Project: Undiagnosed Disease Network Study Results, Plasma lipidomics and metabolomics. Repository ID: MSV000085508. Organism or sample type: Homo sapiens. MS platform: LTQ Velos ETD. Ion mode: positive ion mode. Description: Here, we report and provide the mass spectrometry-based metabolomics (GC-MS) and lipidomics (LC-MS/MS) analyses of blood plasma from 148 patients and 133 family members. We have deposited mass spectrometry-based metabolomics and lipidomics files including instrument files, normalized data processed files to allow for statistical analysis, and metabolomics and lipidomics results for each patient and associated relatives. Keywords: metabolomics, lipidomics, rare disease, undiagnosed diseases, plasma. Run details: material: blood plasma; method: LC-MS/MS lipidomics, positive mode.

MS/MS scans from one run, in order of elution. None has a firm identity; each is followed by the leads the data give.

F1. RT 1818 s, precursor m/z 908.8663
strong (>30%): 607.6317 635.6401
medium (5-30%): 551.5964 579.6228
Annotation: Tentative composition C57H114NO6+. A better scan would help confirm this.

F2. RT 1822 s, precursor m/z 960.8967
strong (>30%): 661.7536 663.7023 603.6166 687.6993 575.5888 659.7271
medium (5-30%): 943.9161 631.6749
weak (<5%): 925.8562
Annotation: Tentative composition C61H118NO6+.

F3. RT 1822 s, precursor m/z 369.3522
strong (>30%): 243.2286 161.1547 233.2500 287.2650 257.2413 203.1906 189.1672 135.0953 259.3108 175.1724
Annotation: Tentative composition C27H45+. A better scan would help confirm this. Much of the strong signal is not assigned to this ion.

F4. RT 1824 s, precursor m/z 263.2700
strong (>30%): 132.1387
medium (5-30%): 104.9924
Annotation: Tentative composition C14H35N2O2+.
Annotated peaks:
- m/z 132.1387 C7H18NO+ (C7H17NO lost)

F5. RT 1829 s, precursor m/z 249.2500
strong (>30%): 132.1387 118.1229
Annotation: Unknown.

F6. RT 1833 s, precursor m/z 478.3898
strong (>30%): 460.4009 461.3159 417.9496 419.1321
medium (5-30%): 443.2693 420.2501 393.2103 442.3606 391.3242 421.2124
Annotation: Tentative composition C29H52NO4+. A better scan would help confirm this. Much of the strong signal is not assigned to this ion.

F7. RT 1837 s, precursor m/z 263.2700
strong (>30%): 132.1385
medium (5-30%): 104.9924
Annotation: Tentative composition C14H35N2O2+.
Annotated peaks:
- m/z 132.1385 C7H18NO+ (C7H17NO lost)

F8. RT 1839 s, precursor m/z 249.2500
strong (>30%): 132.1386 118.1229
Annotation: No annotation.

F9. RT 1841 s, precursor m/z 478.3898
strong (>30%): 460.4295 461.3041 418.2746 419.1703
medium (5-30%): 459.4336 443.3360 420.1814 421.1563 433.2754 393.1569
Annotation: Tentative composition C29H52NO4+. Much of the strong signal is not assigned to this ion.

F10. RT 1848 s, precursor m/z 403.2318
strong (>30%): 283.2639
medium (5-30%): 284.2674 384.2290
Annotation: Tentative composition C20H35O8+. A better scan would help confirm this.

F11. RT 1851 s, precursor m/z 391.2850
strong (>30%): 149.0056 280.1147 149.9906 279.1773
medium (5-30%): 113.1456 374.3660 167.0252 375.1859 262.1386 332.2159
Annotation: Tentative composition C24H39O4+. A better scan would help confirm this. Much of the strong signal is not assigned to this ion.

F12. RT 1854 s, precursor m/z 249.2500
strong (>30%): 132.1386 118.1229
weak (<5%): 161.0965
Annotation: No annotation.

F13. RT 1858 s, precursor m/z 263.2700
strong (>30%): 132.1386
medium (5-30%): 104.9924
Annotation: Tentative composition C14H35N2O2+.
Annotated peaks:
- m/z 132.1386 C7H18NO+ (C7H17NO lost)

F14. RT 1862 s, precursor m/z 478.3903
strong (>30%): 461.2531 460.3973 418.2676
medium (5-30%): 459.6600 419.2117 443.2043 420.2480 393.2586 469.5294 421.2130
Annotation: Tentative composition C29H52NO4+. A better scan would help confirm this. Much of the strong signal is not assigned to this ion.

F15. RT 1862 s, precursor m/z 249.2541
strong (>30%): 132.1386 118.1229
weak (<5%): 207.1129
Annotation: Low-mass fragments fit 132.1386 C7H18NO+, 118.1229 C6H16NO+.

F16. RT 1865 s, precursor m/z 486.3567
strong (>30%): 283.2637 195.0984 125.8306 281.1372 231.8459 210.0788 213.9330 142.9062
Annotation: Tentative composition C30H48NO4+. A better scan would help confirm this.

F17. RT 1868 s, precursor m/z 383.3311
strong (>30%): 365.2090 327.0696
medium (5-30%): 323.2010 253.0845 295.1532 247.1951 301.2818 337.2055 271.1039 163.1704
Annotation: Tentative composition C27H43O+. A better scan would help confirm this.

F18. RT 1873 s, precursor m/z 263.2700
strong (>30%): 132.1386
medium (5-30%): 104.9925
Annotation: Tentative composition C14H35N2O2+.
Annotated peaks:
- m/z 132.1386 C7H18NO+ (C7H17NO lost)

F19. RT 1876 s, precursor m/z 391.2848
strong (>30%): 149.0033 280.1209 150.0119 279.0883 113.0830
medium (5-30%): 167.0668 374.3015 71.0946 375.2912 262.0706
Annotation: Tentative composition C24H39O4+. Much of the strong signal is not assigned to this ion.

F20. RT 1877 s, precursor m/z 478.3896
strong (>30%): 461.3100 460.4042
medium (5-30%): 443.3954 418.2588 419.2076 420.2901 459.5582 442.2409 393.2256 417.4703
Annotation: Tentative composition C29H52NO4+. A better scan would help confirm this. Much of the strong signal is not assigned to this ion.

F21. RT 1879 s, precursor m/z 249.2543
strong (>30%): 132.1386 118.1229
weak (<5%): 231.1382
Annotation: Low-mass fragments fit 132.1386 C7H18NO+, 118.1229 C6H16NO+.

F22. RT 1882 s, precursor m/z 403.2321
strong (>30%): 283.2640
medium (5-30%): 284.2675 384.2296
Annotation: Tentative composition C20H35O8+.

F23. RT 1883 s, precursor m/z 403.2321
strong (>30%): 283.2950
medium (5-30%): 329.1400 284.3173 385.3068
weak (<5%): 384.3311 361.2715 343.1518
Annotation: Tentative composition C20H35O8+. A better scan would help confirm this. Much of the strong signal is not assigned to this ion.

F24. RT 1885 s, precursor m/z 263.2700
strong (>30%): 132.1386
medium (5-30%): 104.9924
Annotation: Tentative composition C14H35N2O2+.
Annotated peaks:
- m/z 132.1386 C7H18NO+ (C7H17NO lost)

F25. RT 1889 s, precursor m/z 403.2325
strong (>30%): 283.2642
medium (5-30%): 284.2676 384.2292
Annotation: Tentative composition C20H35O8+.

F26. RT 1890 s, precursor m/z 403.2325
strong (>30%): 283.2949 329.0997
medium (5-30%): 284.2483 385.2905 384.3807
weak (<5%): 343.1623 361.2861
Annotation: Tentative composition C20H35O8+. A better scan would help confirm this. Much of the strong signal is not assigned to this ion.

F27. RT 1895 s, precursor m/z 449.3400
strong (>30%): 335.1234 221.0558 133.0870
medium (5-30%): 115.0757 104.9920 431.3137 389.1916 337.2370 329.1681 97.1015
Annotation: Tentative composition C26H45N2O4+. A better scan would help confirm this.

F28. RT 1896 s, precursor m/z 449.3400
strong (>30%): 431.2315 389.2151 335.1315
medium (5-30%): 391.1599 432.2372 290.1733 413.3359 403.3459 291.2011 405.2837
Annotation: Tentative composition C26H45N2O4+. A better scan would help confirm this. Much of the strong signal is not assigned to this ion.

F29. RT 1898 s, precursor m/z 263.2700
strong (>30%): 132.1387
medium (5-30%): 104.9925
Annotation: Tentative composition C14H35N2O2+.
Annotated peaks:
- m/z 132.1387 C7H18NO+ (C7H17NO lost)

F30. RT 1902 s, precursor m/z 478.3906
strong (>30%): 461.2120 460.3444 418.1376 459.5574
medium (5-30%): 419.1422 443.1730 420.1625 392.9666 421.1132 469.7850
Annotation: Tentative composition C29H52NO4+. A better scan would help confirm this. Much of the strong signal is not assigned to this ion.
